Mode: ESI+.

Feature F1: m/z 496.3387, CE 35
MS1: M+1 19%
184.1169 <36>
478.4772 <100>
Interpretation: Ion formula probably C24H51NO7P+. This scan alone may not settle the call. Much of the strong signal is not assigned to this ion. It comes off at 5388 s.

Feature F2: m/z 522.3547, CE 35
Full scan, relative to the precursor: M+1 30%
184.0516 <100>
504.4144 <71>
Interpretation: Ion formula C26H53NO7P+; adduct and structure open. This scan alone may not settle the call. It comes off at 5388 s.

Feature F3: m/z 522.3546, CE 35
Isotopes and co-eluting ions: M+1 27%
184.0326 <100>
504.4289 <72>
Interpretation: Ion formula C26H53NO7P+; adduct and structure open. This scan alone may not settle the call. It comes off at 5390 s.

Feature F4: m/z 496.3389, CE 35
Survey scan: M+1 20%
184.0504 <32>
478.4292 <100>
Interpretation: Ion formula probably C24H51NO7P+. This scan alone may not settle the call. Much of the strong signal is not assigned to this ion. It comes off at 5391 s.

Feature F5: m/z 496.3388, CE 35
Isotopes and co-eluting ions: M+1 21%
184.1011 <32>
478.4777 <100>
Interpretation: Ion formula probably C24H51NO7P+. This scan alone may not settle the call. Much of the strong signal is not assigned to this ion. It comes off at 5393 s.

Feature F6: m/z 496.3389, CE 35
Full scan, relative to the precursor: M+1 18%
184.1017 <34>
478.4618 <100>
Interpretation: Ion formula probably C24H51NO7P+. This scan alone may not settle the call. Much of the strong signal is not assigned to this ion. It comes off at 5394 s.

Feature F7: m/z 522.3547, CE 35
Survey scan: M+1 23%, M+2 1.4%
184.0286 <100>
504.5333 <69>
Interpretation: Ion formula probably C26H53NO7P+. Likely class: Glycerophospholipids. This scan alone may not settle the call. It comes off at 5394 s.
Peak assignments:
  184.0286 C8H9O3P+•

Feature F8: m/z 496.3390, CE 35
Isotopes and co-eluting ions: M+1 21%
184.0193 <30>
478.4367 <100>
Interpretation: Ion formula probably C24H51NO7P+. This scan alone may not settle the call. Much of the strong signal is not assigned to this ion. It comes off at 5396 s.

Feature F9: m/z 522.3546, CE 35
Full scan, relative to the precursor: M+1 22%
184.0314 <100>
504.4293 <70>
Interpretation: Ion formula probably C26H53NO7P+. Likely class: Glycerophospholipids. It comes off at 5396 s.

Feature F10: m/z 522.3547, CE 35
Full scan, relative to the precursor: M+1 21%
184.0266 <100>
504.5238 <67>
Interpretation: Ion formula probably C26H53NO7P+. This scan alone may not settle the call. It comes off at 5397 s.

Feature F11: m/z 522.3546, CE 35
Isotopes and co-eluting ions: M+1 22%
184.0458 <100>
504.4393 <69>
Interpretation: Ion formula probably C26H53NO7P+. It comes off at 5400 s.

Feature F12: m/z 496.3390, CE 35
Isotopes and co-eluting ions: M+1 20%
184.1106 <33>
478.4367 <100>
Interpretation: Ion formula probably C24H51NO7P+. This scan alone may not settle the call. Much of the strong signal is not assigned to this ion. It comes off at 5401 s.

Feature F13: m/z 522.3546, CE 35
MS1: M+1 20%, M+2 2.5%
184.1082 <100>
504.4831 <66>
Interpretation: Ion formula probably C26H53NO7P+. This scan alone may not settle the call. It comes off at 5401 s.

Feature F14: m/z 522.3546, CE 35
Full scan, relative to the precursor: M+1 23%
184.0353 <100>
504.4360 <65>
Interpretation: Ion formula probably C26H53NO7P+. This scan alone may not settle the call. It comes off at 5403 s.

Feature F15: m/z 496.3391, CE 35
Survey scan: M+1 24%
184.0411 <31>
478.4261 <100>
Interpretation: Ion formula probably C24H51NO7P+. This scan alone may not settle the call. Much of the strong signal is not assigned to this ion. It comes off at 5403 s.

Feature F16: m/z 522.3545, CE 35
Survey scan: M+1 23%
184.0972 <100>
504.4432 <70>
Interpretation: Ion formula probably C26H53NO7P+. Likely class: Glycerophospholipids. This scan alone may not settle the call. It comes off at 5404 s.
Peak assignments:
  184.0972 C9H14NO3+

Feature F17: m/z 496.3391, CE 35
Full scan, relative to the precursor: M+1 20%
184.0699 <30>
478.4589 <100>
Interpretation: Ion formula probably C24H51NO7P+. This scan alone may not settle the call. Much of the strong signal is not assigned to this ion. It comes off at 5404 s.

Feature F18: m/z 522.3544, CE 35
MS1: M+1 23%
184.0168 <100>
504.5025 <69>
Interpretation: Ion formula probably C26H53NO7P+. This scan alone may not settle the call. It comes off at 5406 s.
Peak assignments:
  184.0168 C7H7NO3P+

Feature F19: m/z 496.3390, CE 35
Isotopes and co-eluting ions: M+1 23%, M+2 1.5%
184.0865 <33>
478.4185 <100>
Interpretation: Ion formula probably C24H51NO7P+. This scan alone may not settle the call. Much of the strong signal is not assigned to this ion. It comes off at 5406 s.

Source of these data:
Listed for the study as a whole: Petroselinum crispum, blank sample
Mass spectrometer: LTQ-FT (Thermo Fisher Scientific)
This injection: cultivar: Paramount; treatment: cultivation shelf grown, 34S labeled; tissue: root
Project: LC-MS analysis of parsley
